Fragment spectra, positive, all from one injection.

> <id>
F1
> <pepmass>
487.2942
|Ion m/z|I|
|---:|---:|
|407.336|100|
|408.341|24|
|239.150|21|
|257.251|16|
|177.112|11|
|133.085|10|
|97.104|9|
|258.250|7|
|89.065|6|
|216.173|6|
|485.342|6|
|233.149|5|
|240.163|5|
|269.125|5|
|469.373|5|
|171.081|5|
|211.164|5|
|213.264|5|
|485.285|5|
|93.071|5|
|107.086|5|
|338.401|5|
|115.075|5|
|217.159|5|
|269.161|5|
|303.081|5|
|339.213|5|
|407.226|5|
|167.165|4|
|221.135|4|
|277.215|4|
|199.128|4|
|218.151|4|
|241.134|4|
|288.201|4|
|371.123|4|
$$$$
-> Likely C12-alkyl-5-ethoxy-sulfate, CCCCCCCCCCCCOCCOCCOCCOCCOCCOS(=O)(=O)O or a close isomer (C22H46O9S, [M+H]+). A better scan would help confirm this. Observed at 6.3 min.
Ranked candidates for C22H46O9S [M+H]+: C12-alkyl-5-ethoxy-sulfate, CCCCCCCCCCCCOCCOCCOCCOCCOCCOS(=O)(=O)O: 0.71; none of these: 0.29
Annotated peaks: 93.071 = C7H9+; 107.086 = C8H11+; 115.075 = C6H11O2+; 133.085 = C6H13O3+; 171.081 = C12H11O+; 177.112 = C8H17O4+; 217.159 = C15H21O+; 239.150 = C10H23O6+; 257.251 = C16H33O2+; 269.125 = C10H21O8+; 269.161 = C11H25O7+; 339.213 = C19H31O5+; 407.336 = C22H47O6+ loss of SO3

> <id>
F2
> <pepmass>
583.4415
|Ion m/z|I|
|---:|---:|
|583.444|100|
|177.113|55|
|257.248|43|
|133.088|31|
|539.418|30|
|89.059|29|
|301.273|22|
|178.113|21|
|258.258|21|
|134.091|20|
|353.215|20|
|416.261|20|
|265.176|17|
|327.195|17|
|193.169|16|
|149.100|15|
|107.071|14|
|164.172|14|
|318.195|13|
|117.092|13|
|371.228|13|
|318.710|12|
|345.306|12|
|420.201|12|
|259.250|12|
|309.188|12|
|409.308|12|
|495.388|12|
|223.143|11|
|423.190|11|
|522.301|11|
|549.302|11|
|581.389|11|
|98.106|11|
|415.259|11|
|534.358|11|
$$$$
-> Tentatively Polidocanol, CCCCCCCCCCCCOCCOCCOCCOCCOCCOCCOCCOCCOCCO or a related isomer (C30H62O10, [M+H]+). Observed at 6.6 min.

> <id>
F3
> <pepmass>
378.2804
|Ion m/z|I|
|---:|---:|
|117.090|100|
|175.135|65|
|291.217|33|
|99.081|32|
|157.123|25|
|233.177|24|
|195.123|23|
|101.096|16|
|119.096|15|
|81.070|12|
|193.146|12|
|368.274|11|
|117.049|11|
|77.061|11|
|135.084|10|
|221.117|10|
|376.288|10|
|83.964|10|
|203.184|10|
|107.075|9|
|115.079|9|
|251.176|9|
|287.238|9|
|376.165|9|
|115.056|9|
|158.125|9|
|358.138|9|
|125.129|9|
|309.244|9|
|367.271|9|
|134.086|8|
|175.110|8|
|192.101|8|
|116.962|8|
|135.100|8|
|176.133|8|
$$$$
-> Tentative formulas, best first: C19H40NO6+ (71% of fragment height). Small ions: 135.100 C6H15O3+, 77.061 C3H9O2+. Observed at 6.8 min.

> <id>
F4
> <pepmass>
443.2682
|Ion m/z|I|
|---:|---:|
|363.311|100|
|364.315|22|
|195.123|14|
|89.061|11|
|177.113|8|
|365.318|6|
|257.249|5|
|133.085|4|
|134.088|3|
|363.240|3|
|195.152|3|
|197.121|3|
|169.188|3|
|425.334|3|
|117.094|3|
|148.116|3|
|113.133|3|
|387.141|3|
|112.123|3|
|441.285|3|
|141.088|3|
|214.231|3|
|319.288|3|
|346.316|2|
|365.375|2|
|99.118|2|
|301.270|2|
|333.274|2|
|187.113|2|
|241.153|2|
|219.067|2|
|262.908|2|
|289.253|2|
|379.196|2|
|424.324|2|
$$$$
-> Likely CCCCCCCCCCCCOCCOCCOCCOCCOS(=O)(=O)O or a close isomer (C20H42O8S, [M+H]+). Observed at 6.2 min.
Ranked candidates for C20H42O8S [M+H]+: CCCCCCCCCCCCOCCOCCOCCOCCOS(=O)(=O)O: 0.72; none of these: 0.28
Annotated peaks: 89.061 = C4H9O2+; 177.113 = C8H17O4+; 195.123 = C8H19O5+; 257.249 = C16H33O2+; 363.311 = C20H43O5+ loss of SO3

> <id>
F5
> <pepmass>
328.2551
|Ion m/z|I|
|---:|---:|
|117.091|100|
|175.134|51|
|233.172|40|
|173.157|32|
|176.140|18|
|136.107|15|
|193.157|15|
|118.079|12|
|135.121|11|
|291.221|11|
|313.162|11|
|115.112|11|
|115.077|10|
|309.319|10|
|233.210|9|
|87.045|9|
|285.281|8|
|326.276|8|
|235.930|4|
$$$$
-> Small ions: 115.077 C6H11O2+, 87.045 C4H7O2+. Observed at 6.9 min.

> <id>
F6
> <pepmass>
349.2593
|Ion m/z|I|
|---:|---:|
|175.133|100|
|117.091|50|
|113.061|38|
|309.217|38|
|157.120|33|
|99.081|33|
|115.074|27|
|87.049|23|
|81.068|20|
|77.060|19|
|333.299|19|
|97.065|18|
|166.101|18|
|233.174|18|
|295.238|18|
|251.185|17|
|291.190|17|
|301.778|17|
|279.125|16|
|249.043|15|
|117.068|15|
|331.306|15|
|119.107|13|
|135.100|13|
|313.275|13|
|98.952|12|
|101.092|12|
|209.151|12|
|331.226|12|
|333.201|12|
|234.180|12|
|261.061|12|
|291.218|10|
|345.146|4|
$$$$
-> Tentative composition C18H37O6+. A better scan would help confirm this. Observed at 6.5 min.
Annotated peaks: 77.060 = C3H9O2+; 81.068 = C6H9+; 97.065 = C6H9O+; 99.081 = C6H11O+; 113.061 = C6H9O2+; 115.074 = C6H11O2+; 117.091 = C6H13O2+; 119.107 = C6H15O2+; 135.100 = C6H15O3+; 175.133 = C9H19O3+; 233.174 = C12H25O4+; 251.185 = C12H27O5+ loss of C6H10O; 291.218 = C15H31O5+ loss of C3H6O

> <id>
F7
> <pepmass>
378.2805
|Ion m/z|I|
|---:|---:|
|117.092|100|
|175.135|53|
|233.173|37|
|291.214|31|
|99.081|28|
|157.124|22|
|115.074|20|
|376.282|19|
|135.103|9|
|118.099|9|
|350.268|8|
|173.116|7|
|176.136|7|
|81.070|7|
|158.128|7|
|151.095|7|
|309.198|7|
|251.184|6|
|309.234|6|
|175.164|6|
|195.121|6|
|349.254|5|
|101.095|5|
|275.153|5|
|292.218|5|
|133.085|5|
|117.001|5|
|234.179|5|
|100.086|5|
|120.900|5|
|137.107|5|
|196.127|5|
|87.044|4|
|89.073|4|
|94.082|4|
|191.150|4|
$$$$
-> Tentative formulas, best first: C19H40NO6+ (79% of fragment height). Small ions: 118.099 C4H12N3O+. Observed at 6.8 min.

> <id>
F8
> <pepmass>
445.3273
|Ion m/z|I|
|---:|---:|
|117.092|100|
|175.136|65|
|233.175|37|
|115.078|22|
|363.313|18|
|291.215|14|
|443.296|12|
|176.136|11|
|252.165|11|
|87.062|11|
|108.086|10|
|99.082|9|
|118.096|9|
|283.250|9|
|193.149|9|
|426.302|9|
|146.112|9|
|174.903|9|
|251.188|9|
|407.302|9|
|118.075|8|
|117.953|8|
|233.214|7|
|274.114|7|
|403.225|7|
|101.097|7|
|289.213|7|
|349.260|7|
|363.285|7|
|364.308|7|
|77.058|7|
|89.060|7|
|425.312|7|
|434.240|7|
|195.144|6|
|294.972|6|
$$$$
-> Small ions: 89.060 C4H9O2+, 77.058 C3H9O2+. Observed at 6.3 min.

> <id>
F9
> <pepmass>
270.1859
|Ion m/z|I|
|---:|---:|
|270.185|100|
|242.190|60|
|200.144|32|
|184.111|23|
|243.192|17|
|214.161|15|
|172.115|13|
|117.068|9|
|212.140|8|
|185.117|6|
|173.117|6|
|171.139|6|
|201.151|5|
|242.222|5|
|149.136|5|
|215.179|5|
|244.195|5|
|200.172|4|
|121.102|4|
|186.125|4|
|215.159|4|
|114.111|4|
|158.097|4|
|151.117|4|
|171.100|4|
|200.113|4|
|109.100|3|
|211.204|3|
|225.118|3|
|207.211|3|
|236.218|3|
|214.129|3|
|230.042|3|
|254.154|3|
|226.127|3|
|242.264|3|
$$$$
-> Likely formula C18H23NO ([M+H]+, ion C18H24NO+). Observed at 6.3 min.
Annotated peaks: 109.100 = C8H13+; 117.068 = C9H9+; 121.102 = C9H13+; 158.097 = C11H12N+; 184.111 = C13H14N+ loss of C5H10O; 200.144 = C14H18N+ loss of C4H6O; 214.161 = C15H20N+ loss of C3H4O; 215.179 = C16H23+ loss of C2HNO; 242.190 = C17H24N+ loss of CO; 254.154 = C17H20NO+ loss of CH4; 270.185 = C18H24NO+ (precursor)

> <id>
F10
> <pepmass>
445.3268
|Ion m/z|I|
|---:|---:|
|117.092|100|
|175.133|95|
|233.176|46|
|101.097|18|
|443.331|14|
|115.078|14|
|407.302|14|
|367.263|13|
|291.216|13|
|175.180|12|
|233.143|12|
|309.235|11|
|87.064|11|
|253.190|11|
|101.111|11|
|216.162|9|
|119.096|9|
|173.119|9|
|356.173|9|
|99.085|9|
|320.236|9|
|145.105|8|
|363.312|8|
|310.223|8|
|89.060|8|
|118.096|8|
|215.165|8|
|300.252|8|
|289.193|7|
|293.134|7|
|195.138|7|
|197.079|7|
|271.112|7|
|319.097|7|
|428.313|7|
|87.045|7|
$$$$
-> Tentative formulas, best first: C23H45N2O6+ (71% of fragment height). Small ions: 89.060 C4H9O2+, 87.045 C4H7O2+. Observed at 6.4 min.

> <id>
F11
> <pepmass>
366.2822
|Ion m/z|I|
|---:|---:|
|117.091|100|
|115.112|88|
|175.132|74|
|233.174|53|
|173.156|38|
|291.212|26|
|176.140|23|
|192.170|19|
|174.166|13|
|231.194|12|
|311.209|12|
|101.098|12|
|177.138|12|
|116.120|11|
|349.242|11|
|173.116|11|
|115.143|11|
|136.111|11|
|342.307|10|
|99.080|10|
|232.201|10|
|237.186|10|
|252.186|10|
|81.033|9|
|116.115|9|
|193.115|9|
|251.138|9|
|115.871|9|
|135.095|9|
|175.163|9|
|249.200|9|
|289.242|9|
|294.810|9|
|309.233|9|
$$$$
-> Tentative formulas, best first: C18H40NO6+ (70% of fragment height). Small ions: 116.120 C5H14N3+. Observed at 7.1 min.

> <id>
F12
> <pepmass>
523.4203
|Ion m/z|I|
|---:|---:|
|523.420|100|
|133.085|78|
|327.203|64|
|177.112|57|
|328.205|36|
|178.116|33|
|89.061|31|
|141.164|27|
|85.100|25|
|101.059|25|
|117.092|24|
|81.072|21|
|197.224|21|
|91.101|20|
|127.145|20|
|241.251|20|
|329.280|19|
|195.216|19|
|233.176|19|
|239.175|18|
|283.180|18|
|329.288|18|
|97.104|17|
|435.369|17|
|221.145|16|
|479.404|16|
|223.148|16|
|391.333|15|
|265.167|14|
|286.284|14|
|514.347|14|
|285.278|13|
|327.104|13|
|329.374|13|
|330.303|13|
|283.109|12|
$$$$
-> Tentative composition C28H59O8+. Observed at 7.3 min.
Ranked candidates for C28H58O8 [M+H]+: CCCCCCCCCCCCCCOCCOCCOCCOCCOCCOCCOCCO: 0.38; CC(C)(C)OCCCCCCCCCCCCOCCOCCOCCOCCOCCOCCO: 0.07; none of these: 0.55
Annotated peaks: 85.100 = C6H13+; 101.059 = C5H9O2+; 117.092 = C6H13O2+; 141.164 = C10H21+; 223.148 = C17H19+; 233.176 = C12H25O4+; 241.251 = C16H33O+; 265.167 = C12H25O6+; 285.278 = C18H37O2+; 327.203 = C14H31O8+; 435.369 = C24H51O6+ loss of C4H8O2; 523.420 = C28H59O8+ (precursor)

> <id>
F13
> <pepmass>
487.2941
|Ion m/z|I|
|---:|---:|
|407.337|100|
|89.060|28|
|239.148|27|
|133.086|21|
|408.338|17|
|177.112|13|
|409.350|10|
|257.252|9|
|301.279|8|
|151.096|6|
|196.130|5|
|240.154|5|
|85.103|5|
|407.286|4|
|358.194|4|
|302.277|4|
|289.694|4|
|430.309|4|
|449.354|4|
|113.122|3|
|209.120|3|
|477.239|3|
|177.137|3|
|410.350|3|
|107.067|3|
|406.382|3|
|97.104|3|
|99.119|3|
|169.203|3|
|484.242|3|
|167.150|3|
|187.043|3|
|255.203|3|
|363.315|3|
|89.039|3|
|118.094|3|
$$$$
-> Likely C12-alkyl-5-ethoxy-sulfate, CCCCCCCCCCCCOCCOCCOCCOCCOCCOS(=O)(=O)O or a close isomer (C22H46O9S, [M+H]+). Observed at 6.3 min.
Ranked candidates for C22H46O9S [M+H]+: C12-alkyl-5-ethoxy-sulfate, CCCCCCCCCCCCOCCOCCOCCOCCOCCOS(=O)(=O)O: 0.72; none of these: 0.28
Annotated peaks: 85.103 = C6H13+; 89.060 = C4H9O2+; 133.086 = C6H13O3+; 151.096 = C6H15O4+; 177.112 = C8H17O4+; 407.286 = C21H43O5S+ loss of CH4O4; 407.337 = C22H47O6+ loss of SO3

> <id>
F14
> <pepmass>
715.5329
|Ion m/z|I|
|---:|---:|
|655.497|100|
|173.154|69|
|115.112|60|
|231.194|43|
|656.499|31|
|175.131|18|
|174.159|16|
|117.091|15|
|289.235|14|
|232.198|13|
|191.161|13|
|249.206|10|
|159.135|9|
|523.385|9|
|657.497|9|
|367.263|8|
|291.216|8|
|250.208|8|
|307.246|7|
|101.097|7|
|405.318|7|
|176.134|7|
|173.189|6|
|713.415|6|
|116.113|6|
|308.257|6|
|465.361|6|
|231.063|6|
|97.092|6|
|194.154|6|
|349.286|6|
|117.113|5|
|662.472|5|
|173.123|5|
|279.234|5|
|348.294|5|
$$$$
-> Small ions: 173.189 C11H25O+, 117.113 C4H13N4+. Observed at 6.8 min.

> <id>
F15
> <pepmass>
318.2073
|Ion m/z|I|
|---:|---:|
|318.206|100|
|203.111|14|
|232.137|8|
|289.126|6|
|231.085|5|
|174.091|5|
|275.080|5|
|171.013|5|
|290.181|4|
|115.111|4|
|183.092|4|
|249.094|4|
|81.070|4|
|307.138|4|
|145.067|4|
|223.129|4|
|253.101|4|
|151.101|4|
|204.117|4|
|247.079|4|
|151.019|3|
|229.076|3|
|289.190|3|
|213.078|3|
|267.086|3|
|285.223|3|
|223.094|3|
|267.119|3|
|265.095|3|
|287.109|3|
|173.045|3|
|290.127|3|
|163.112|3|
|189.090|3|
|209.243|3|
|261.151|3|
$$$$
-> Tentative composition C19H28NO3+. A better scan would help confirm this. Observed at 6.6 min.

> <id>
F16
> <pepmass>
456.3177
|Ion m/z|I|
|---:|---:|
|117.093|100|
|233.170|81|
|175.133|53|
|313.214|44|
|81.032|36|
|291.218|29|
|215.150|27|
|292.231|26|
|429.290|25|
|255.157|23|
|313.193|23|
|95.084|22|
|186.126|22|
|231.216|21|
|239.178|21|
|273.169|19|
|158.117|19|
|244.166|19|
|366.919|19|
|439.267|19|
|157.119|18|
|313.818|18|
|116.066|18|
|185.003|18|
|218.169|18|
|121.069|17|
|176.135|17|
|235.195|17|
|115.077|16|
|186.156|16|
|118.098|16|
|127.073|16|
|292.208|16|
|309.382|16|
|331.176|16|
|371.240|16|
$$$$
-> Small ions: 117.093 C6H13O2+, 115.077 C6H11O2+. Observed at 6.4 min.

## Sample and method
Sample origin: Homo sapiens
Instrument: maXis
Material: skin swab, armpit
Time: Week 10
Method: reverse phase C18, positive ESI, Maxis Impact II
Clinical group: healthy
Title: Lululemon clothes study
